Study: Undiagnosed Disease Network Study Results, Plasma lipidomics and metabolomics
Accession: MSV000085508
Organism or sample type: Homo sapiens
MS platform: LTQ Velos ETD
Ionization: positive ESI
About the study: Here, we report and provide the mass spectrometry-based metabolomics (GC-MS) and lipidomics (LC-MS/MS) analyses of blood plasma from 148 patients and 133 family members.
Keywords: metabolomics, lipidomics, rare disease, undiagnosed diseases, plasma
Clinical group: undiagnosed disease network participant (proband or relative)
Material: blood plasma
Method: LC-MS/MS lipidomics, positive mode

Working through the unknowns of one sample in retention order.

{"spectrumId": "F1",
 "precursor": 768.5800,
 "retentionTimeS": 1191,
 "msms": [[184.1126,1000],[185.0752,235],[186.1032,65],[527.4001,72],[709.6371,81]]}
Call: Best ion formula, uncertain: C44H81NO7P+. The selected precursor is its M+2 isotope peak.

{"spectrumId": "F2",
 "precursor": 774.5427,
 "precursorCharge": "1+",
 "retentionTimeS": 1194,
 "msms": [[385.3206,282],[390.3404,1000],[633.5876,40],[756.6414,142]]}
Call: Best ion formula, uncertain: C45H77NO7P+. A better scan would help confirm this.

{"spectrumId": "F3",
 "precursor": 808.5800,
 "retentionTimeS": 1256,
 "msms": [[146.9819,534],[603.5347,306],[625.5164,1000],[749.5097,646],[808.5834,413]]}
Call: Best ion formula, uncertain: C44H84NNaO8P+. Class: Glycerophospholipids.
Peak assignments: 808.5834 = C44H84NNaO8P+ precursor; 749.5097 = C41H75NaO8P+ (loss of C3H9N); 146.9819 = C2H5NaO4P+

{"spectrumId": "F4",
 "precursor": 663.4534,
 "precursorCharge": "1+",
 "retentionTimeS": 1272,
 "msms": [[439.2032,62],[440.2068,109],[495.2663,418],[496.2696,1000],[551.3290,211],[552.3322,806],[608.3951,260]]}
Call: [M+H]+ of C42H63O4P, probably Tris(2,4-di-tert-butylphenyl)phosphate, CC(C)(C)c1ccc(OP(=O)(Oc2ccc(C(C)(C)C)cc2C(C)(C)C)Oc2ccc(C(C)(C)C)cc2C(C)(C)C)c(C(C)(C)C)c1.

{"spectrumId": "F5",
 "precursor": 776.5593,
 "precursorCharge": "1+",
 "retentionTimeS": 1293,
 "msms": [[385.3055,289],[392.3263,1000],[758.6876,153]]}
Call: Composition C45H79NO7P+; not identified further. A better scan would help confirm this.

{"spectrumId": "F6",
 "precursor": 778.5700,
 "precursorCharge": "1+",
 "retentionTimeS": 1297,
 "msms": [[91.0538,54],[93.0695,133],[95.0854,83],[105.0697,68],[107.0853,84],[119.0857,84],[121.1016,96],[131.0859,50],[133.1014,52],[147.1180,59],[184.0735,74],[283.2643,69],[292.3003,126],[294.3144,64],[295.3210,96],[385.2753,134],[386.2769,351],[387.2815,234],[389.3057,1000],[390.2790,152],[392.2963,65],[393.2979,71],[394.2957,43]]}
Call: Best ion formula, uncertain: C45H81NO7P+. A better scan would help confirm this.
Peak assignments: 394.2957 = C23H40NO4+; 392.2963 = C27H38NO+; 390.2790 = C27H36NO+; 389.3057 = C25H41O3+; 385.2753 = C25H37O3+; 294.3144 = C20H40N+; 292.3003 = C20H38N+; 283.2643 = C18H35O2+; 184.0735 = C5H15NO4P+; 133.1014 = C10H13+; 131.0859 = C10H11+; 121.1016 = C9H13+; 119.0857 = C9H11+; 107.0853 = C8H11+; 105.0697 = C8H9+; 95.0854 = C7H11+; 93.0695 = C7H9+; 91.0538 = C7H7+

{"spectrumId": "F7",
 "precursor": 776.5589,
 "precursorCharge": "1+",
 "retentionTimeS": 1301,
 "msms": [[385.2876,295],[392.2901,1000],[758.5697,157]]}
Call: Composition C45H79NO7P+; not identified further. A better scan would help confirm this.

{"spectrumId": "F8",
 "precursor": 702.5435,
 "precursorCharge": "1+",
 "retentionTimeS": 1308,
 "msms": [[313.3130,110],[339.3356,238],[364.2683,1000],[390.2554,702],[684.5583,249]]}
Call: Best ion formula, uncertain: C39H77NO7P+. A better scan would help confirm this.

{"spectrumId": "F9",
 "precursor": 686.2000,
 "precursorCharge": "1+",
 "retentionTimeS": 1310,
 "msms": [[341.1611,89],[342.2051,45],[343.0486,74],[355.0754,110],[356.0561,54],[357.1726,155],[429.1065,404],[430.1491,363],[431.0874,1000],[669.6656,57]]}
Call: Reads as siloxane background ion. A better scan would help confirm this.

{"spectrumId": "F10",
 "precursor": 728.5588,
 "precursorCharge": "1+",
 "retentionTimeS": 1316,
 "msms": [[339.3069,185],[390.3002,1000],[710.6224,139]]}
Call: A weak lead: PE 36:1, C41H80NO8P, [M+H-H2O]+.
Peak assignments: 390.3002 = C24H40NO3+

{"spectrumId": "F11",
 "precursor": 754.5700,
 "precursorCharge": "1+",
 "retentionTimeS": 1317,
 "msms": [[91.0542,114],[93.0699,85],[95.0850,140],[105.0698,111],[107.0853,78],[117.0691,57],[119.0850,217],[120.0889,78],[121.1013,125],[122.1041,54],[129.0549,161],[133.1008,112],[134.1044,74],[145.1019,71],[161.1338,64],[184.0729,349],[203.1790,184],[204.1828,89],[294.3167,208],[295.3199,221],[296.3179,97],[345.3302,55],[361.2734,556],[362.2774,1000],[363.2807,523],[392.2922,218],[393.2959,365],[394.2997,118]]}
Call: Fragments with one fitting formula: 145.1019 C11H13+, 133.1008 C10H13+, 129.0549 C6H9O3+, 121.1013 C9H13+, 119.0850 C9H11+, 107.0853 C8H11+, 105.0698 C8H9+, 95.0850 C7H11+, 93.0699 C7H9+, 91.0542 C7H7+. Formula: undetermined. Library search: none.

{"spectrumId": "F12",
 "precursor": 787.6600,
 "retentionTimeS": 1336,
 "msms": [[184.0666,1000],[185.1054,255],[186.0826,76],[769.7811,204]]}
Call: Best ion formula, uncertain: C45H90N2O6P+. The selected precursor is its M+2 isotope peak.

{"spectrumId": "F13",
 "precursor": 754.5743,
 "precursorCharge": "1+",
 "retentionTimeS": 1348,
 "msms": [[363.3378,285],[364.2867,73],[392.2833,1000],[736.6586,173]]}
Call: Best ion formula, uncertain: C43H81NO7P+.

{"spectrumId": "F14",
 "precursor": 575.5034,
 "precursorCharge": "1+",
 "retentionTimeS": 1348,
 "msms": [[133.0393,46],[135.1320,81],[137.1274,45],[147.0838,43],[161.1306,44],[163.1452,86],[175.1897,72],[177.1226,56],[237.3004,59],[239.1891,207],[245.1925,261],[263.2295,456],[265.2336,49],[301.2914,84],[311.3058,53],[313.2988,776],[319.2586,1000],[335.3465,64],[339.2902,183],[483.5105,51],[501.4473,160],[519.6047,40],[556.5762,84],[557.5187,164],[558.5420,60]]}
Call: Best ion formula, uncertain: C37H67O4+.

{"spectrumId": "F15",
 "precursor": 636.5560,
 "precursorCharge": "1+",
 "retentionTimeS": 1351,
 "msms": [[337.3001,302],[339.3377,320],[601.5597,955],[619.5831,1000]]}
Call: Reads as inorganic or metal-containing ion.

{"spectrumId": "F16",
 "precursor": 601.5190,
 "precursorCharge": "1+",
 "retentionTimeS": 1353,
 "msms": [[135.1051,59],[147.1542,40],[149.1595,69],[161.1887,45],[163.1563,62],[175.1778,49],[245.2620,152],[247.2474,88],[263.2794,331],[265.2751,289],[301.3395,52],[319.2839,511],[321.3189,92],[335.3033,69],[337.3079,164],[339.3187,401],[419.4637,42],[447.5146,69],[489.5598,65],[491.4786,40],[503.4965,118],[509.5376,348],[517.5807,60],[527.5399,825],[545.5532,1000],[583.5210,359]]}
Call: Best ion formula, uncertain: C39H69O4+. A better scan would help confirm this.

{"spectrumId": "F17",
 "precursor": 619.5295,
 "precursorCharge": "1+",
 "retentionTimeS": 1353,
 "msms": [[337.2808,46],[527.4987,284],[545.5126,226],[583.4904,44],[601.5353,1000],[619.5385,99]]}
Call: Best ion formula, uncertain: C39H71O5+. A better scan would help confirm this. Some main peaks are unassigned, so the spectrum may be mixed.

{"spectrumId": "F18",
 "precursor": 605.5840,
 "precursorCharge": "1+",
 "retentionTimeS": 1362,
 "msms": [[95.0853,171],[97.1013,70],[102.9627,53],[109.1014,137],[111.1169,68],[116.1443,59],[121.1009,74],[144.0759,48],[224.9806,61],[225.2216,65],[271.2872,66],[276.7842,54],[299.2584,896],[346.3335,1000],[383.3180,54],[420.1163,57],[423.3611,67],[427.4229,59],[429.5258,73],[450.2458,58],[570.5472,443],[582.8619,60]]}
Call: Reads as inorganic or metal-containing ion. A better scan would help confirm this.

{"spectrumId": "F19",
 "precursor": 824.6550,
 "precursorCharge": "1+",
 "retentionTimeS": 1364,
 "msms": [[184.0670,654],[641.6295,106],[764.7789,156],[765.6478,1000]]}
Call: Best ion formula, uncertain: C48H91NO7P+.
